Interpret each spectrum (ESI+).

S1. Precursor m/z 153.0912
[58.066]=128
[72.081]=137
[72.937]=123
[81.070]=156 (C6H9+ (C3H4O2 lost))
[93.070]=396 (C7H9+ (C2H4O2 lost))
[95.049]=1000 (C6H7O+ (C3H6O lost))
[107.086]=183 (C8H11+ (CH2O2 lost))
[111.081]=136 (C7H11O+ (C2H2O lost))
[113.964]=384
[125.060]=192 (C7H9O2+ (C2H4 lost))
[126.092]=117
[131.974]=112
[135.081]=213 (C9H11O+ (H2O lost))
[153.091]=188 (C9H13O2+ (precursor))
-> C9H13O2+; most likely C9H12O2 as [M+H]+. No structure assigned. Confidence 0.76. Retention 127 s.

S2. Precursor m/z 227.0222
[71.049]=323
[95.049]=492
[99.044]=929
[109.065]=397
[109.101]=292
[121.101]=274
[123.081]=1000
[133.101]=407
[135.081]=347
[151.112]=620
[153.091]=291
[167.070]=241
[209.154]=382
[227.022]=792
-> By mass alone: 99.044 C5H7O2+, 95.049 C6H7O+, 71.049 C4H7O+. Retention 136 s.

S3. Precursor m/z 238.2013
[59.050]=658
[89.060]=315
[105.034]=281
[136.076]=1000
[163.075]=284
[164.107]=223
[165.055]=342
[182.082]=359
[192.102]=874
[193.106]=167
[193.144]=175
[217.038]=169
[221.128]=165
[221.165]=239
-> Tentative composition C11H28NO4+. A better scan would help confirm this. Much of the strong signal is not assigned to this ion. Retention 126 s.

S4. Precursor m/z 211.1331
[59.050]=274 (C3H7O+ (C9H12O2 lost))
[71.049]=118 (C4H7O+ (C8H12O2 lost))
[93.070]=119 (C7H9+ (C5H10O3 lost))
[95.049]=491 (C6H7O+ (C6H12O2 lost))
[99.044]=1000 (C5H7O2+ (C7H12O lost))
[109.065]=249 (C7H9O+ (C5H10O2 lost))
[135.081]=148 (C9H11O+ (C3H8O2 lost))
[149.060]=137 (C9H9O2+ (C3H10O lost))
[150.092]=195
[151.112]=101 (C10H15O+ (C2H4O2 lost))
[153.091]=155 (C9H13O2+ (C3H6O lost))
[169.122]=215 (C10H17O2+ (C2H2O lost))
[193.134]=796
[194.137]=108
-> C12H19O3+; most likely C12H18O3 as [M+H]+. No structure assigned. Confidence 0.87. Retention 127 s.

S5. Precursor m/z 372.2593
[70.065]=337
[72.081]=568
[84.081]=383
[86.097]=650
[89.060]=694 (C4H9O2+)
[116.071]=222
[129.102]=436
[130.087]=219
[133.086]=1000 (C6H13O3+)
[138.092]=146
[170.117]=313 (C9H16NO2+)
[177.112]=255 (C8H17O4+ (C8H21NO4 lost))
[188.129]=113 (C9H18NO3+ (C7H20O5 lost))
[327.201]=489 (C14H31O8+ (C2H7N lost))
-> Ion formula C16H38NO8+; adduct and structure open. Class: Organooxygen compounds. A better scan would help confirm this. Confidence 0.94. Retention 135 s.

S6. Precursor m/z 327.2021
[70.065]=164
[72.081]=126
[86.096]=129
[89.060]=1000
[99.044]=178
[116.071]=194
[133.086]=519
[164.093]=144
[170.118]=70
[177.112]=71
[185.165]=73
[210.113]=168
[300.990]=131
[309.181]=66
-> By mass alone: 164.093 C7H10N5+, 133.086 C6H13O3+, 116.071 C5H10NO2+, 99.044 C5H7O2+, 89.060 C4H9O2+, 86.096 C5H12N+, 72.081 C4H10N+, 70.065 C4H8N+. Often a marker: 133.086 (polyethylene glycol unit), 89.060 (polyethylene glycol unit), 70.065 (proline immonium); isomers are possible. Retention 135 s.

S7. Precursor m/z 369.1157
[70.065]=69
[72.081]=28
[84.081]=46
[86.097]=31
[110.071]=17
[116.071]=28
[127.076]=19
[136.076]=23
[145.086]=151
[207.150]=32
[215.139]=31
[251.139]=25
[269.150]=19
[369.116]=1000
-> By mass alone: 145.086 C7H13O3+, 136.076 C8H10NO+, 127.076 C7H11O2+, 116.071 C5H10NO2+, 110.071 C5H8N3+, 86.097 C5H12N+, 84.081 C5H10N+, 72.081 C4H10N+, 70.065 C4H8N+. Often a marker: 136.076 (tyrosine immonium), 86.097 (leucine or isoleucine immonium), 84.081 (lysine or pipecolate immonium); isomers are possible. Retention 125 s.

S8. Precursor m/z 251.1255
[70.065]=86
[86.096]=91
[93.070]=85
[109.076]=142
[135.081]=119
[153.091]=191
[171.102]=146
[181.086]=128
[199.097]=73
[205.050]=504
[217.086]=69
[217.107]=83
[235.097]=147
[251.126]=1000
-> By mass alone: 109.076 C6H9N2+, 93.070 C7H9+, 86.096 C5H12N+, 70.065 C4H8N+. Often a marker: 86.096 (leucine or isoleucine immonium), 70.065 (proline immonium); isomers are possible. Retention 127 s.

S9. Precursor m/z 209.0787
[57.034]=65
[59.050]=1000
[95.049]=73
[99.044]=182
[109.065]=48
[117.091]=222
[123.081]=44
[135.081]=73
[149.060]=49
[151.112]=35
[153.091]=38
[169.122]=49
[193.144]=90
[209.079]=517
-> By mass alone: 117.091 C6H13O2+, 99.044 C5H7O2+, 95.049 C6H7O+, 59.050 C3H7O+, 57.034 C3H5O+. Retention 135 s.

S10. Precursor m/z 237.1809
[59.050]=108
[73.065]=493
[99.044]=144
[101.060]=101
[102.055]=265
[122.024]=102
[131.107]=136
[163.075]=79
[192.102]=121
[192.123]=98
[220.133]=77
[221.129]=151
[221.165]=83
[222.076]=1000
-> Tentative composition C10H25N2O4+. A better scan would help confirm this. Retention 140 s.

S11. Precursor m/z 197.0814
[73.029]=311 (C3H5O2+ (C7H8O2 lost))
[109.101]=42 (C8H13+ (C2O4 lost))
[123.081]=53 (C8H11O+ (C2H2O3 lost))
[125.060]=323 (C7H9O2+ (C3H4O2 lost))
[137.060]=80 (C8H9O2+ (C2H4O2 lost))
[137.097]=49
[139.076]=51 (C8H11O2+ (C2H2O2 lost))
[151.039]=1000 (C8H7O3+ (C2H6O lost))
[151.076]=39
[152.042]=93
[179.071]=365 (C10H11O3+ (H2O lost))
[179.118]=43
[180.074]=37
[197.081]=142 (C10H13O4+ (precursor))
-> Tentatively beta-Hydroxypropiovanillone, COc1cc(C(=O)CCO)ccc1O (C10H12O4, [M+H]+). Class: Organooxygen compounds. Confidence 0.55. Retention 130 s.
Candidates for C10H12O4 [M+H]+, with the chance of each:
beta-Hydroxypropiovanillone, COc1cc(C(=O)CCO)ccc1O (0.55)
3-hydroxy-1-(3-hydroxy-4-methoxyphenyl)propan-1-one, COc1ccc(C(=O)CCO)cc1O (0.03)
something else (0.42)

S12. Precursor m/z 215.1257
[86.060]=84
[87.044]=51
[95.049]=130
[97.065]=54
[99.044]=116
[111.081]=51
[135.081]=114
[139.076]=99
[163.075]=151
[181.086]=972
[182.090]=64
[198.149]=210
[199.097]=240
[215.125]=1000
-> Ion formula C9H20NaO4+; adduct and structure open. Another ion of the same compound would help confirm this. Much of the strong signal is not assigned to this ion. Retention 131 s.

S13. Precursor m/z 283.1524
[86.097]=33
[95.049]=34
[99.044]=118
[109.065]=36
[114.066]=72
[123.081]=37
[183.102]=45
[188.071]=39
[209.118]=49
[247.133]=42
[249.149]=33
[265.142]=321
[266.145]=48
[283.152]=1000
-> Mass differences fit H2O to 265.142. By mass alone: 123.081 C8H11O+, 114.066 C4H8N3O+, 109.065 C7H9O+, 99.044 C5H7O2+, 95.049 C6H7O+, 86.097 C5H12N+. Retention 140 s.

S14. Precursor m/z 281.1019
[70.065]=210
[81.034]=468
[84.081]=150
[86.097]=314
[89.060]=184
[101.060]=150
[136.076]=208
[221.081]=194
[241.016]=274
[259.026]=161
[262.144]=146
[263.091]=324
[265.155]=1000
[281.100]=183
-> Mass differences fit H2O to 263.091, C2H4O2 to 221.081. By mass alone: 136.076 C8H10NO+, 101.060 C5H9O2+, 89.060 C4H9O2+, 86.097 C5H12N+, 84.081 C5H10N+, 81.034 C5H5O+, 70.065 C4H8N+. Often a marker: 136.076 (tyrosine immonium), 89.060 (polyethylene glycol unit), 86.097 (leucine or isoleucine immonium); isomers are possible. Retention 133 s.

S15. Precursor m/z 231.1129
[83.061]=392 (C4H7N2+ (C9H8O2 lost))
[103.054]=111 (C8H7+ (C5H8N2O2 lost))
[107.049]=83 (C7H7O+ (C6H8N2O lost))
[131.049]=143 (C9H7O+ (C4H8N2O lost))
[133.101]=38 (C10H13+ (C3H2N2O2 lost))
[139.076]=33 (C8H11O2+ (C5H4N2 lost))
[154.123]=59
[156.102]=52
[158.096]=40 (C11H12N+ (C2H3NO2 lost))
[172.133]=164
[174.113]=51
[179.107]=37
[197.118]=45
[231.113]=1000 (C13H15N2O2+ (precursor))
-> C13H15N2O2+; most likely C13H14N2O2 as [M+H]+. No structure assigned. Confidence 0.85. Retention 132 s.
Candidates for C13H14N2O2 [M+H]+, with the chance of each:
2-(2-methylimidazol-1-yl)-3-phenylpropanoic acid, Cc1nccn1C(Cc1ccccc1)C(=O)O (0.07)
2-(4-methylimidazol-1-yl)-3-phenylpropanoic acid, Cc1cn(C(Cc2ccccc2)C(=O)O)cn1 (0.05)
something else (0.88)

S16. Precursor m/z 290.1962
[70.065]=81 (C4H8N+)
[84.044]=92 (C4H6NO+)
[84.081]=81 (C5H10N+)
[86.024]=81 (C3H4NO2+)
[86.097]=133 (C5H12N+)
[99.044]=79 (C5H7O2+ (C9H21NO3 lost))
[127.076]=75 (C7H11O2+ (C7H17NO3 lost))
[130.050]=1000 (C5H8NO3+ (C9H20O2 lost))
[132.029]=178 (C4H6NO4+ (C10H22O lost))
[169.086]=89
[176.056]=358 (C6H10NO5+ (C8H18 lost))
[180.102]=165
[209.154]=81 (C13H21O2+ (CH7NO3 lost))
[290.196]=110 (C14H28NO5+ (precursor))
-> Tentative composition C14H28NO5+. A better scan would help confirm this. Confidence 0.78. Retention 139 s.

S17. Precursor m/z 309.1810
[55.055]=56 (C4H7+)
[84.081]=39 (C5H10N+)
[86.097]=43 (C5H12N+)
[101.060]=89 (C5H9O2+)
[142.050]=34 (C6H8NO3+ (C10H17NO lost))
[193.098]=53 (C10H13N2O2+ (C6H12O2 lost))
[209.129]=242 (C11H17N2O2+ (C5H8O2 lost))
[210.132]=28
[211.108]=51 (C10H15N2O3+ (C6H10O lost))
[225.076]=24
[251.091]=81
[275.091]=30
[293.150]=50 (C15H21N2O4+ (CH4 lost))
[309.181]=1000 (C16H25N2O4+ (precursor))
-> C16H25N2O4+; most likely C16H24N2O4 as [M+H]+. No structure assigned. A better scan would help confirm this. Confidence 0.78. Retention 139 s.

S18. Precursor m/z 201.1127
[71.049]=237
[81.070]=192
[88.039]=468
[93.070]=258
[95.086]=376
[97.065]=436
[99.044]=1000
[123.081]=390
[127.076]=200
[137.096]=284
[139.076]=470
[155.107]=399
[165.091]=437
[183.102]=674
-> Mass differences fit H2O to 183.102, 2 H2O to 165.091, CH2O2 to 155.107, CH2O2 + H2O to 137.096. By mass alone: 155.107 C9H15O2+, 137.096 C9H13O+, 127.076 C7H11O2+, 123.081 C8H11O+, 99.044 C5H7O2+, 97.065 C6H9O+, 95.086 C7H11+, 93.070 C7H9+, 81.070 C6H9+, 71.049 C4H7O+. Retention 124 s.

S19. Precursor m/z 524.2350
[70.065]=128
[72.081]=99
[84.081]=157
[85.028]=62 (C4H5O2+)
[86.097]=130
[97.029]=71 (C5H5O2+)
[129.102]=84
[136.076]=79
[153.055]=167 (C8H9O3+)
[163.075]=88 (C10H11O2+)
[167.070]=109 (C9H11O3+)
[185.081]=1000 (C9H13O4+)
[186.084]=132
[213.112]=94 (C11H17O4+)
-> C22H38NO13+; most likely C22H34O13 as [M+NH4]+. No structure assigned. A better scan would help confirm this. Confidence 0.85. Retention 129 s.

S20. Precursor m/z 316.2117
[72.081]=76 (C4H10N+)
[86.096]=117 (C5H12N+)
[87.044]=68 (C4H7O2+)
[102.091]=1000 (C5H12NO+)
[103.095]=57
[116.071]=82 (C5H10NO2+)
[123.117]=214 (C9H15+ (C7H15NO5 lost))
[155.118]=124
[158.045]=63 (C6H8NO4+ (C10H22O lost))
[159.113]=413
[173.129]=100
[187.108]=93
[204.051]=63
[316.212]=375 (C16H30NO5+ (precursor))
-> C16H30NO5+; most likely C16H29NO5 as [M+H]+. No structure assigned. A better scan would help confirm this. Confidence 0.84. Retention 126 s.
Candidates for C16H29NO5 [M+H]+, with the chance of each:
COC(=O)CCC(=O)OCCN1C(C)(C)CC(O)CC1(C)C (0.09)
CC1(C)CC(OC(=O)CCCC(=O)O)CC(C)(C)N1CCO (in silico) (0.03)
something else (0.88)

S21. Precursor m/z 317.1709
[72.081]=205 (C4H10N+)
[84.081]=216 (C5H10N+)
[85.028]=268 (C4H5O2+)
[86.097]=322 (C5H12N+)
[102.091]=891 (C5H12NO+)
[126.092]=184 (C7H12NO+ (C7H13NO5 lost))
[127.039]=188 (C6H7O3+ (C8H18N2O3 lost))
[138.092]=242 (C8H12NO+ (C6H13NO5 lost))
[155.118]=1000 (C8H15N2O+ (C6H10O5 lost))
[158.045]=241 (C6H8NO4+ (C8H17NO2 lost))
[159.113]=635 (C7H15N2O2+ (C7H10O4 lost))
[173.129]=689 (C8H17N2O2+ (C6H8O4 lost))
[201.124]=182 (C9H17N2O3+ (C5H8O3 lost))
[265.144]=280
-> Tentative composition C14H25N2O6+. Confidence 0.63. Retention 130 s.

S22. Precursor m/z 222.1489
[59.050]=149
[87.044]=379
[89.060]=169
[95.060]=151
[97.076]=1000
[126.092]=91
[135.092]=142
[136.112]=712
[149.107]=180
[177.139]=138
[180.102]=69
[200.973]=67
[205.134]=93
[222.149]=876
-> Tentative composition C13H20NO2+. Retention 124 s.

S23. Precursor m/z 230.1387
[72.081]=106 (C4H10N+ (C7H10O4 lost))
[83.061]=1000
[95.049]=312 (C6H7O+ (C5H13NO3 lost))
[99.044]=175 (C5H7O2+ (C6H13NO2 lost))
[103.054]=334 (C8H7+ (C3H13NO4 lost))
[107.049]=225 (C7H7O+ (C4H13NO3 lost))
[123.081]=103 (C8H11O+ (C3H9NO3 lost))
[131.049]=340 (C9H7O+ (C2H13NO3 lost))
[139.076]=120 (C8H11O2+ (C3H9NO2 lost))
[153.091]=118 (C9H13O2+ (C2H7NO2 lost))
[156.102]=643 (C8H14NO2+ (C3H6O2 lost))
[158.096]=231 (C11H12N+ (H8O4 lost))
[174.113]=542 (C8H16NO3+ (C3H4O lost))
[230.139]=192 (C11H20NO4+ (precursor))
-> Ion formula C11H20NO4+; adduct and structure open. A better scan would help confirm this. Confidence 0.96. Retention 131 s.

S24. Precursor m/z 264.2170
[71.049]=132 (C4H7O+ (C9H23NO3 lost))
[73.065]=235 (C4H9O+ (C9H21NO3 lost))
[86.097]=166
[93.070]=148 (C7H9+ (C6H21NO4 lost))
[97.065]=167 (C6H9O+ (C7H21NO3 lost))
[116.071]=146
[120.081]=123
[130.050]=134
[165.127]=144 (C11H17O+ (C2H13NO3 lost))
[183.138]=1000 (C11H19O2+ (C2H11NO2 lost))
[184.141]=121
[201.149]=802 (C11H21O3+ (C2H9NO lost))
[219.159]=122 (C11H23O4+ (C2H7N lost))
[230.998]=189
-> C13H30NO4+; most likely C13H26O4 as [M+NH4]+. No structure assigned. Confidence 0.73. Retention 137 s.

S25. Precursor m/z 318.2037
[60.045]=132 (C2H6NO+)
[72.081]=251 (C4H10N+)
[84.045]=147 (C4H6NO+)
[85.028]=125 (C4H5O2+)
[86.097]=566 (C5H12N+)
[87.055]=164 (C3H7N2O+)
[155.118]=372 (C8H15N2O+ (C6H13NO4 lost))
[158.045]=307 (C6H8NO4+ (C8H20N2O lost))
[159.113]=655 (C7H15N2O2+ (C7H13NO3 lost))
[173.129]=1000 (C8H17N2O2+ (C6H11NO3 lost))
[186.040]=162
[187.108]=134 (C8H15N2O3+ (C6H13NO2 lost))
[201.124]=187 (C9H17N2O3+ (C5H11NO2 lost))
[204.051]=176
-> C14H28N3O5+; most likely C14H27N3O5 as [M+H]+. No structure assigned. Class: Carboxylic acids and derivatives. A better scan would help confirm this. Confidence 0.86. Retention 129 s.
Candidates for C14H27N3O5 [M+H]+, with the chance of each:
Ser-Val-Leu, CC(C)CC(NC(=O)C(NC(=O)C(N)CO)C(C)C)C(=O)O (0.06)
Ser-Val-Ile, CCC(C)C(NC(=O)C(NC(=O)C(N)CO)C(C)C)C(=O)O (0.04)
something else (0.90)

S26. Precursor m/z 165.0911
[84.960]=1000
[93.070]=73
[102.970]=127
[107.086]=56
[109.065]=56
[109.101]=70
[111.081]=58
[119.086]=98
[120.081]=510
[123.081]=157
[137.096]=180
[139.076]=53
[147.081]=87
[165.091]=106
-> Mass differences fit CO to 137.096, C2H2O to 123.081. By mass alone: 137.096 C9H13O+, 123.081 C8H11O+, 120.081 C8H10N+, 119.086 C9H11+, 111.081 C7H11O+, 109.101 C8H13+, 109.065 C7H9O+, 107.086 C8H11+, 93.070 C7H9+. Often a marker: 120.081 (phenylalanine immonium); isomers are possible. Retention 126 s.

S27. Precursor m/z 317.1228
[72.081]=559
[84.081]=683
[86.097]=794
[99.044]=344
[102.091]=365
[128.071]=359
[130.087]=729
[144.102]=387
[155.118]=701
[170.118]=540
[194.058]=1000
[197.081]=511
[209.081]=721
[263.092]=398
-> Mass differences fit 3 H2O to 263.092. By mass alone: 155.118 C8H15N2O+, 144.102 C7H14NO2+, 130.087 C6H12NO2+, 128.071 C6H10NO2+, 102.091 C5H12NO+, 99.044 C5H7O2+, 86.097 C5H12N+, 84.081 C5H10N+, 72.081 C4H10N+. Often a marker: 86.097 (leucine or isoleucine immonium), 84.081 (lysine or pipecolate immonium); isomers are possible. Retention 134 s.

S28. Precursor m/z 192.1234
[57.034]=33
[59.050]=473 (C3H7O+ (C5H11NO3 lost))
[73.065]=1000 (C4H9O+ (C4H9NO3 lost))
[74.068]=48
[97.065]=35
[99.044]=28
[102.055]=418 (C4H8NO2+ (C4H10O2 lost))
[103.058]=22
[131.107]=26
[135.081]=40
[141.091]=32
-> C8H18NO4+; most likely C8H17NO4 as [M+H]+. No structure assigned. Class: Carboxylic acids and derivatives. Confidence 0.83. Retention 138 s.
Candidates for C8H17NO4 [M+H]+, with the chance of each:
1-(1-methoxypropan-2-yloxy)propan-2-yl carbamate, COCC(C)OCC(C)OC(N)=O (0.14)
2-(2-methoxypropoxy)propyl carbamate, COC(C)COC(C)COC(N)=O (0.03)
something else (0.83)

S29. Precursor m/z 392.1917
[57.070]=77 (C4H9+)
[70.066]=50
[71.086]=156 (C5H11+)
[84.081]=71
[86.097]=94
[116.071]=28
[120.081]=71
[129.103]=33
[149.023]=1000 (C8H5O3+)
[150.027]=123
[153.055]=153 (C8H9O3+)
[167.034]=73 (C8H7O4+)
[185.081]=768 (C9H13O4+)
[186.085]=66
-> Tentative composition C17H30NO9+. Confidence 0.60. Retention 125 s.

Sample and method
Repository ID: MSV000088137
